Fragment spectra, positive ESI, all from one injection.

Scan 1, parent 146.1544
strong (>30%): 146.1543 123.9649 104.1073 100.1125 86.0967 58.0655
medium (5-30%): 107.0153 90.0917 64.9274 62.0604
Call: Precursor loses C3H6 to 104.1073, C2H6O to 100.1125, C4H8 to 90.0917. Small ions: 90.0917 C4H12NO+, 86.0967 C5H12N+, 62.0604 C2H8NO+, 58.0655 C3H8N+. Commonly read as 86.0967 (leucine or isoleucine immonium), though other structures fit. Formula: undetermined. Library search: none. Elutes at 9.2 min.

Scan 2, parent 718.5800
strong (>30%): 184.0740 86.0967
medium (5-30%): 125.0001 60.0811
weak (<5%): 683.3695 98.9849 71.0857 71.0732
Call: Small ions: 86.0967 C5H12N+, 60.0811 C3H10N+. Formula: undetermined. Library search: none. Elutes at 9.2 min.

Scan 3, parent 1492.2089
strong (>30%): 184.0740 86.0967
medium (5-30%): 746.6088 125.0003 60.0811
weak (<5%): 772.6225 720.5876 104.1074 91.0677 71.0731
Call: Small ions: 86.0967 C5H12N+, 60.0811 C3H10N+. Formula: undetermined. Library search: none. Elutes at 9.2 min.

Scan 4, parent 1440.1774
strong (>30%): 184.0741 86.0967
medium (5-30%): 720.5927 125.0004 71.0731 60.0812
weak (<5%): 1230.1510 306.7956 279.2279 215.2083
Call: Small ions: 86.0967 C5H12N+, 60.0812 C3H10N+. Formula: undetermined. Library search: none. Elutes at 9.2 min.

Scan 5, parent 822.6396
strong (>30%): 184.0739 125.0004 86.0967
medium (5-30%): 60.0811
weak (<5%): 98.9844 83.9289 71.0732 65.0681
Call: Small ions: 86.0967 C5H12N+, 60.0811 C3H10N+. Formula: undetermined. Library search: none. Elutes at 9.3 min.

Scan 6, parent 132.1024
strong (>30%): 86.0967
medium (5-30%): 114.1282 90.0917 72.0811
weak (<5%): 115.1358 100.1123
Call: Precursor loses C2H2O to 90.0917, CH2O2 to 86.0967. Small ions: 90.0917 C4H12NO+, 86.0967 C5H12N+, 72.0811 C4H10N+. Commonly read as 86.0967 (leucine or isoleucine immonium), though other structures fit. Formula: undetermined. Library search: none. Elutes at 9.3 min.

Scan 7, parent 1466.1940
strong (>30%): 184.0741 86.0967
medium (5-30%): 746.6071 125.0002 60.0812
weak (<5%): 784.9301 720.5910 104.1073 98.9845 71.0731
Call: Small ions: 86.0967 C5H12N+, 60.0812 C3H10N+. Formula: undetermined. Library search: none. Elutes at 9.3 min.

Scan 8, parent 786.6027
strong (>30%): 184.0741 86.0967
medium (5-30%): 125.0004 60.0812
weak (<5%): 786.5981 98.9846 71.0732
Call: Small ions: 86.0967 C5H12N+, 60.0812 C3H10N+. Formula: undetermined. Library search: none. Elutes at 9.3 min.

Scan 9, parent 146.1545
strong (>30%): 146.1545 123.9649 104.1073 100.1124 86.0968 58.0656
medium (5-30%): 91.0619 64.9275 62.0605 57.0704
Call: Precursor loses C3H6 to 104.1073, C2H6O to 100.1124. Small ions: 104.1073 C5H14NO+, 100.1124 C6H14N+, 86.0968 C5H12N+, 62.0605 C2H8NO+, 58.0656 C3H8N+. Commonly read as 104.1073 (choline), 86.0968 (leucine or isoleucine immonium), though other structures fit. Formula: undetermined. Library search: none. Elutes at 9.3 min.

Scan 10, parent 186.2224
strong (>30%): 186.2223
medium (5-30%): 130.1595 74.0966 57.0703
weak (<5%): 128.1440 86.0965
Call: Precursor loses C4H8 to 130.1595. Small ions: 74.0966 C4H12N+, 57.0703 C4H9+. Formula: undetermined. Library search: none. Elutes at 9.3 min.

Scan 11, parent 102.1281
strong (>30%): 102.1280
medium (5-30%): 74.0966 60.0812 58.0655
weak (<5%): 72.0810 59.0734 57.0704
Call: Precursor loses C2H4 to 74.0966, C3H6 to 60.0812. Small ions: 74.0966 C4H12N+, 72.0810 C4H10N+, 60.0812 C3H10N+, 58.0655 C3H8N+, 57.0704 C4H9+. Formula: undetermined. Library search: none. Elutes at 9.3 min.

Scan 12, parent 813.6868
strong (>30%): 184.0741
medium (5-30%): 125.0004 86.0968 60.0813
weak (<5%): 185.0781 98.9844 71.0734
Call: Small ions: 86.0968 C5H12N+, 60.0813 C3H10N+. Formula: undetermined. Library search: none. Elutes at 9.3 min.

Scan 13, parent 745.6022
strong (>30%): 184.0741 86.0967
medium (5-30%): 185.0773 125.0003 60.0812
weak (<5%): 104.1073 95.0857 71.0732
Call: Small ions: 86.0967 C5H12N+, 60.0812 C3H10N+. Formula: undetermined. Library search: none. Elutes at 9.3 min.

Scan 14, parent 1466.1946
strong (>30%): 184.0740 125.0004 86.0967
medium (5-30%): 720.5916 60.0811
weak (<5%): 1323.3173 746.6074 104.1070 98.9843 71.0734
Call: Small ions: 86.0967 C5H12N+, 60.0811 C3H10N+. Formula: undetermined. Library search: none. Elutes at 9.3 min.

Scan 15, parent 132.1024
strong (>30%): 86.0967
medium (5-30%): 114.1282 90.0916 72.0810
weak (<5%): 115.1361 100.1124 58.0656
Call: Precursor loses C2H2O to 90.0916, CH2O2 to 86.0967. Small ions: 90.0916 C4H12NO+, 86.0967 C5H12N+, 72.0810 C4H10N+. Commonly read as 86.0967 (leucine or isoleucine immonium), though other structures fit. Formula: undetermined. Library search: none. Elutes at 9.3 min.

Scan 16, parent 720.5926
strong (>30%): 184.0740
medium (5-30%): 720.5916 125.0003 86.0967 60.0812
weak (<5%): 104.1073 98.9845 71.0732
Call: Small ions: 86.0967 C5H12N+, 60.0812 C3H10N+. Formula: undetermined. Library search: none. Elutes at 9.3 min.

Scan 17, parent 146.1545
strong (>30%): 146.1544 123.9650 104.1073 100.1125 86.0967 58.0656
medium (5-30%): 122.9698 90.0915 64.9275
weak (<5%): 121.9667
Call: Precursor loses C3H6 to 104.1073, C2H6O to 100.1125, C4H8 to 90.0915. Small ions: 90.0915 C4H12NO+, 86.0967 C5H12N+, 58.0656 C3H8N+. Commonly read as 86.0967 (leucine or isoleucine immonium), though other structures fit. Formula: undetermined. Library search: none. Elutes at 9.3 min.

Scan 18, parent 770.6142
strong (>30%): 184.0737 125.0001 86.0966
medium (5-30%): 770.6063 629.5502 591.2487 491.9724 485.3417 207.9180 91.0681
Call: Ion C43H85N3O6P+, likely [M+NH4]+ of C43H81N2O6P; structure open. Elutes at 9.4 min.

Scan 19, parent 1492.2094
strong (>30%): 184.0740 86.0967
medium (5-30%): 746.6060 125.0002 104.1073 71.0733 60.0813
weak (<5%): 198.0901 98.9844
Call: Small ions: 104.1073 C5H14NO+, 86.0967 C5H12N+, 60.0813 C3H10N+. Formula: undetermined. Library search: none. Elutes at 9.4 min.

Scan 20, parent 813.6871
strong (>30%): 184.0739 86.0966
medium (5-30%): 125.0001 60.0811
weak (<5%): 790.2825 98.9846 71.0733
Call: Small ions: 86.0966 C5H12N+, 60.0811 C3H10N+. Formula: undetermined. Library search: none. Elutes at 9.4 min.

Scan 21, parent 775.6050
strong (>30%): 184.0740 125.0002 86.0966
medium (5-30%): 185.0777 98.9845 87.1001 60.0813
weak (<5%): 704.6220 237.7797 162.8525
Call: Small ions: 86.0966 C5H12N+, 60.0813 C3H10N+. Formula: undetermined. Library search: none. Elutes at 9.4 min.

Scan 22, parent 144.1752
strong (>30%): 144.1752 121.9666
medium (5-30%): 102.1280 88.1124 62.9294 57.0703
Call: Precursor loses C3H6 to 102.1280. Small ions: 102.1280 C6H16N+, 88.1124 C5H14N+, 57.0703 C4H9+. Formula: undetermined. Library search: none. Elutes at 9.4 min.

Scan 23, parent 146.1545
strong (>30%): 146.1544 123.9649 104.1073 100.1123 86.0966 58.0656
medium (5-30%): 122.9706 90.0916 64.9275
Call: Precursor loses C3H6 to 104.1073, C2H6O to 100.1123, C4H8 to 90.0916. Small ions: 104.1073 C5H14NO+, 100.1123 C6H14N+, 90.0916 C4H12NO+, 86.0966 C5H12N+, 58.0656 C3H8N+. Commonly read as 104.1073 (choline), 86.0966 (leucine or isoleucine immonium), though other structures fit. Formula: undetermined. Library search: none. Elutes at 9.4 min.

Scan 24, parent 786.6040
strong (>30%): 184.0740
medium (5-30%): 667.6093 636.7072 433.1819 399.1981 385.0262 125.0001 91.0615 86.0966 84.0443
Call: Small ions: 86.0966 C5H12N+, 84.0443 C4H6NO+. Formula: undetermined. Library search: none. Elutes at 9.4 min.

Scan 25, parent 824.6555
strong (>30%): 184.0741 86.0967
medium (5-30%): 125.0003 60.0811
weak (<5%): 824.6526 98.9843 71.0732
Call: Small ions: 86.0967 C5H12N+, 60.0811 C3H10N+. Formula: undetermined. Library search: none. Elutes at 9.4 min.

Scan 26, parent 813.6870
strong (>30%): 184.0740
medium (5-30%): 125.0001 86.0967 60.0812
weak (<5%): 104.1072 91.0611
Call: Small ions: 86.0967 C5H12N+, 60.0812 C3H10N+. Formula: undetermined. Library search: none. Elutes at 9.4 min.

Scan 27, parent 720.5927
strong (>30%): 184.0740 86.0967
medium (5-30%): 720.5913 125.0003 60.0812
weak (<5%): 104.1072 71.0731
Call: Small ions: 86.0967 C5H12N+, 60.0812 C3H10N+. Formula: undetermined. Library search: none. Elutes at 9.5 min.

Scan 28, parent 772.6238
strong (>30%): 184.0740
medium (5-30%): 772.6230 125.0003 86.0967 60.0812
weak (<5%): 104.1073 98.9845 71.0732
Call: Small ions: 86.0967 C5H12N+, 60.0812 C3H10N+. Formula: undetermined. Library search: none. Elutes at 9.5 min.

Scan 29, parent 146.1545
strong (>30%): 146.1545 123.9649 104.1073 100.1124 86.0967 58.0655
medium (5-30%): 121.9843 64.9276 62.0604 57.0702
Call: Precursor loses C3H6 to 104.1073, C2H6O to 100.1124. Small ions: 104.1073 C5H14NO+, 100.1124 C6H14N+, 86.0967 C5H12N+, 58.0655 C3H8N+, 57.0702 C4H9+. Commonly read as 104.1073 (choline), 86.0967 (leucine or isoleucine immonium), though other structures fit. Formula: undetermined. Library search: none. Elutes at 9.5 min.

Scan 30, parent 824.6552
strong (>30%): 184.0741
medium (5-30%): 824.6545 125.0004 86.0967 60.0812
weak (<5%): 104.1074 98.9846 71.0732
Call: Small ions: 86.0967 C5H12N+, 60.0812 C3H10N+. Formula: undetermined. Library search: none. Elutes at 9.5 min.

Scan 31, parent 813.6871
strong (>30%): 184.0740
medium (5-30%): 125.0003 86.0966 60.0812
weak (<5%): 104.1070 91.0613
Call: Small ions: 86.0966 C5H12N+, 60.0812 C3H10N+. Formula: undetermined. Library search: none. Elutes at 9.5 min.

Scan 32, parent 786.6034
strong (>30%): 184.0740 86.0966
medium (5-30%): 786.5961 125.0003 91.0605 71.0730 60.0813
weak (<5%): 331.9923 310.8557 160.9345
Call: Small ions: 86.0966 C5H12N+, 60.0813 C3H10N+. Formula: undetermined. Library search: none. Elutes at 9.5 min.

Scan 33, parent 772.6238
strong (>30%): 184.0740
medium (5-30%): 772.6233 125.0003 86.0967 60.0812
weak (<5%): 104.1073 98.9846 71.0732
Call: Small ions: 86.0967 C5H12N+, 60.0812 C3H10N+. Formula: undetermined. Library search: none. Elutes at 9.5 min.

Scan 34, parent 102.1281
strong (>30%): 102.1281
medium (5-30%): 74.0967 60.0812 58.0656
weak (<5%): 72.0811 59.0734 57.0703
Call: Precursor loses C2H4 to 74.0967, C3H6 to 60.0812. Small ions: 74.0967 C4H12N+, 72.0811 C4H10N+, 60.0812 C3H10N+, 58.0656 C3H8N+, 57.0703 C4H9+. Formula: undetermined. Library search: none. Elutes at 9.5 min.

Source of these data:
Organism or sample type: Homo sapiens
MS platform: Q Exactive
Sample: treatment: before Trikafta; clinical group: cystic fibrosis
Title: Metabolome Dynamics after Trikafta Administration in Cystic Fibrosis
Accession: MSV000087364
